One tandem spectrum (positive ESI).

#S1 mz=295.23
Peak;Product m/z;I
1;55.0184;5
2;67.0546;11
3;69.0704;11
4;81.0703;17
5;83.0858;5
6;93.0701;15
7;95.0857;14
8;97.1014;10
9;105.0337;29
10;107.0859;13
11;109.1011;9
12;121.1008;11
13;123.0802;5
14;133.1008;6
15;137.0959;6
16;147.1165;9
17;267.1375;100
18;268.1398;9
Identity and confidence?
Fragments with one fitting formula: 95.0857 C7H11+, 93.0701 C7H9+, 81.0703 C6H9+, 69.0704 C5H9+, 67.0546 C5H7+, 55.0184 C3H3O+. No confident formula. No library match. RT 240 s.

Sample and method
Organism or sample type: Euphorbiaceae
Acquired on: Q-Exactive Plus
Preparation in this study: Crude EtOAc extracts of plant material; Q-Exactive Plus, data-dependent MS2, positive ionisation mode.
Material: plant crude extract
Extract: ethyl acetate
Setting: New Caledonia
Method: Q-Exactive Plus, ddMS2, positive mode
Study: New Caledonian Euphorbiaceae part1
MassIVE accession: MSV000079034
